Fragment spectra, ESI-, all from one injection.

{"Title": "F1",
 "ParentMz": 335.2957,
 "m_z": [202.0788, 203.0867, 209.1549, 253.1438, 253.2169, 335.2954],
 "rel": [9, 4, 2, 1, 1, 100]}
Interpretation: Ion formula probably C22H39O2-. RT = 1.1 min Collision energy 33.

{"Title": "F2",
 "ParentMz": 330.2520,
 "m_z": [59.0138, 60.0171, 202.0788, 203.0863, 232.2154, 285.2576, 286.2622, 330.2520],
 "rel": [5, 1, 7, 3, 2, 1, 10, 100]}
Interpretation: Ion formula C22H33O2-; adduct and structure open. What was isolated is the M+1 isotope of that ion. RT = 1.1 min Collision energy 33.

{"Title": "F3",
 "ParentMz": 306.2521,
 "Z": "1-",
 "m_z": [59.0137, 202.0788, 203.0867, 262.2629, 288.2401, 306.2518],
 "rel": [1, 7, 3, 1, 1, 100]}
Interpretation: Ion formula probably C20H33O2-. What was isolated is the M+1 isotope of that ion. RT = 1.1 min Collision energy 33.

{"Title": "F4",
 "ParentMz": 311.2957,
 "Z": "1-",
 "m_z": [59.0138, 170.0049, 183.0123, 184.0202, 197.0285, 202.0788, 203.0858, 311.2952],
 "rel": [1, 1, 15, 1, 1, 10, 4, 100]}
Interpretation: Likely formula C20H40O2 ([M-H]-, ion C20H39O2-). RT = 1.1 min Collision energy 33.

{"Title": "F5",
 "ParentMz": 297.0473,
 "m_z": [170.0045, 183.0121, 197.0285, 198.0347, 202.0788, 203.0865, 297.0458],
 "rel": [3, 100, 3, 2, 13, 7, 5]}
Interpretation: Formula candidates: C12H14N2O3PS- 0.35; C13H14ClN2O2S- 0.15. The spectrum may be mixed. RT = 1.0 min Collision energy 33.

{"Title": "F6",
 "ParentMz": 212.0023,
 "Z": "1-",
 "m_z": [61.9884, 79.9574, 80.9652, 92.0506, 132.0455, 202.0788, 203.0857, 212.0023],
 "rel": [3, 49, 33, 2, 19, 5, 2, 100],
 "ann": ["", "", "HO3S- loss of C8H5NO", "C6H6N- loss of C2O4S", "C8H6NO- loss of SO3", "", "", "C8H6NO4S- precursor"]}
Interpretation: Tentatively Indoxyl sulfate, O=S(=O)(O)Oc1c[nH]c2ccccc12 (C8H7NO4S, [M-H]-). Likely class: Organic sulfuric acids and derivatives. RT = 1.1 min Collision energy 33.
Chance of each structure for C8H7NO4S [M-H]-: Indoxyl sulfate, O=S(=O)(O)Oc1c[nH]c2ccccc12 (0.64); O=S(=O)(O)Oc1ccc2[nH]ccc2c1 (in silico) (0.03); not listed (0.33)

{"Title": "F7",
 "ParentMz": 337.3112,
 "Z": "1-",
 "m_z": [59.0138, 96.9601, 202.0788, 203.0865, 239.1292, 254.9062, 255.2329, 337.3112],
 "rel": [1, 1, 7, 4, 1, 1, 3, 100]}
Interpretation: Ion formula C22H41O2-; adduct and structure open. RT = 1.1 min Collision energy 33.

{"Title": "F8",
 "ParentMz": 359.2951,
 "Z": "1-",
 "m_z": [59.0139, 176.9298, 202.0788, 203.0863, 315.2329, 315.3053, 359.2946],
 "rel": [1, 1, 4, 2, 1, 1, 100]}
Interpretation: Neutral losses: CO2 to 315.3053. Small ions: 59.0139 C2H3O2-. RT = 1.1 min Collision energy 33.

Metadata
Mass spectrometer: Thermo Orbitrap Exploris 120
Study design: Tests whether loss of TIGAR in intestinal epithelium changes glycolysis and pentose phosphate pathway metabolites in mouse colon. Colon tissue from floxed control and epithelium-specific TIGAR knockout mice was compared with and without DSS-induced colitis, 3 mice per group.
This injection: run type: pooled QC; material: Colon; chromatography: HILIC; ACQUITY UPLC BEH Amide (150 x 2.1 mm, 1.7 μm)
Study: The colon tissues from TIGARf/f mice,DSS-induced TIGARf/f mice,TIGARf/fVil1-Cre mice and DSS-induced TIGARf/fVil1-Cre mice
